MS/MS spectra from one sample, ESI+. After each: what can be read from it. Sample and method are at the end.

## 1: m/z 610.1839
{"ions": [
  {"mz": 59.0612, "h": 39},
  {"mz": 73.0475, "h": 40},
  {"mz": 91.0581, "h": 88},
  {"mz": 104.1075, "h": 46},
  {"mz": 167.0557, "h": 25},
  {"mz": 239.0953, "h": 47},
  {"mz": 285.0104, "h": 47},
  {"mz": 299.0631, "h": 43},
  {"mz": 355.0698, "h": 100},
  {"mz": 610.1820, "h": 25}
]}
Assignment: Likely siloxane background ion. Estimated probability 0.95. Retention 5.1 min.

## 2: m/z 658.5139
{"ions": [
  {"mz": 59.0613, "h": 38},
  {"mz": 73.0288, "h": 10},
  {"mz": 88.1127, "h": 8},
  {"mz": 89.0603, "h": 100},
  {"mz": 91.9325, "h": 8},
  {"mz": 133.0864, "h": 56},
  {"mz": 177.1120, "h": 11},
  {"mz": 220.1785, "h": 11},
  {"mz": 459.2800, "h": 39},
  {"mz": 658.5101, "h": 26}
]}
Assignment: Best ion formula, uncertain: C33H72NO11+. Class: Organooxygen compounds. Estimated probability 0.72. Retention 5.1 min.
Peak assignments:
- 73.0288: C3H5O2+
- 89.0603: C4H9O2+
- 133.0864: C6H13O3+
- 177.1120: C8H17O4+
- 459.2800: C20H43O11+ (C13H29N lost)
- 658.5101: C33H72NO11+ precursor
Candidates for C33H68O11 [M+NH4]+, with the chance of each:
- C13-Alcohol-10-ethoxylate, CCCCCCCCCCCCCOCCOCCOCCOCCOCCOCCOCCOCCOCCOCCO, p=0.22
- CCCCCCCCCCCC(C)OCCOCCOCCOCCOCCOCCOCCOCCOCCOCCO, p=0.16
- none of these, p=0.62

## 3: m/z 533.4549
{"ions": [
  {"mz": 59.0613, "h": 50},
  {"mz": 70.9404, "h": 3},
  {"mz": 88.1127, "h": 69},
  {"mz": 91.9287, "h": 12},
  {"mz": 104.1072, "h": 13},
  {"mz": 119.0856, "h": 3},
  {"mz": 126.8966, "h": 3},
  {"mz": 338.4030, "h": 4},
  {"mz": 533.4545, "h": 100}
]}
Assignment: Composition C32H62NaO4+; not identified further. This ion alone may not settle the call. Much of the strong signal is not assigned to this ion. Retention 5.1 min.

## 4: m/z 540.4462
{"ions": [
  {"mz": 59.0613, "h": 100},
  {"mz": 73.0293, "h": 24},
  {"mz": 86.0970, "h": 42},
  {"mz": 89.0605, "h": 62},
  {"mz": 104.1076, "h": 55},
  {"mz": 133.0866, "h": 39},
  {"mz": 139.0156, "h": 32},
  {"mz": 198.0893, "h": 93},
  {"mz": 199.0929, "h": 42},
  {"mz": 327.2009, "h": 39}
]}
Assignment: Best ion formula, uncertain: C28H62NO8+. Class: Organooxygen compounds. This scan alone may not settle the call. Estimated probability 0.87. Retention 5.1 min.
Peak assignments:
- 73.0293: C3H5O2+
- 198.0893: C10H14O4+•
- 327.2009: C14H31O8+

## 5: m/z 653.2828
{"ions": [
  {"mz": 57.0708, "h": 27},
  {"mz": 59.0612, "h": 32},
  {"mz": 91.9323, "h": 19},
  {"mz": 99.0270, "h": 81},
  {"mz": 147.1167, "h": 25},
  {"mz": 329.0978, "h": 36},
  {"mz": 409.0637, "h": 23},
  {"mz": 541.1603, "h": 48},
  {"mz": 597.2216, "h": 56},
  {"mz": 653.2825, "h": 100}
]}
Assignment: Neutral losses: C4H8 to 597.2216. Fragments with one fitting formula: 59.0612 C2H7N2+, 57.0708 C4H9+. Formula: undetermined. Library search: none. Retention 5.2 min.

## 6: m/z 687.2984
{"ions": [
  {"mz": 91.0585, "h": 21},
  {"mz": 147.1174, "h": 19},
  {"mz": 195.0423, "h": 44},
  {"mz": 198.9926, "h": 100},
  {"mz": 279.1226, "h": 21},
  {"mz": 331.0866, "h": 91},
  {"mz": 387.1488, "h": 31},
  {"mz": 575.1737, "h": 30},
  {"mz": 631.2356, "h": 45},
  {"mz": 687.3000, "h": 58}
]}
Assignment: Fragments with one fitting formula: 147.1174 C11H15+. Formula: undetermined. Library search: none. Retention 5.2 min.

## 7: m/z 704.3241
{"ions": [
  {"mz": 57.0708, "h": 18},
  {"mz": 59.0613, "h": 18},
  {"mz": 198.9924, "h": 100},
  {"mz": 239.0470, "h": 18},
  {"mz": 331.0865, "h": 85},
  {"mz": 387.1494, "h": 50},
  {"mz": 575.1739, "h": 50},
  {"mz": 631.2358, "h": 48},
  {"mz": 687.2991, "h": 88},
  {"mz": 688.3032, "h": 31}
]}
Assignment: Neutral losses: NH3 to 687.2991. Fragments with one fitting formula: 59.0613 C2H7N2+, 57.0708 C4H9+. Formula: undetermined. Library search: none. Retention 5.2 min.

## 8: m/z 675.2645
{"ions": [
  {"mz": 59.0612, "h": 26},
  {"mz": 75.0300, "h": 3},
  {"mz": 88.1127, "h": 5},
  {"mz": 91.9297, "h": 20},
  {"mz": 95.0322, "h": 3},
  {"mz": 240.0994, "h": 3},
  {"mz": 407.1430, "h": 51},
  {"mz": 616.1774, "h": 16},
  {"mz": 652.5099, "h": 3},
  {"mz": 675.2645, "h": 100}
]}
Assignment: Fragments with one fitting formula: 88.1127 C5H14N+, 59.0612 C2H7N2+. Formula: undetermined. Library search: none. Retention 5.2 min.

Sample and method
Organism: Homo sapiens
Acquired on: Q-Exactive
Preparation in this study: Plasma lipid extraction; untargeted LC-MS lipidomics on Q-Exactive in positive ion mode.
Material: plasma
Method: positive mode LC-MS, Q-Exactive
Clinical group: normal control
Study: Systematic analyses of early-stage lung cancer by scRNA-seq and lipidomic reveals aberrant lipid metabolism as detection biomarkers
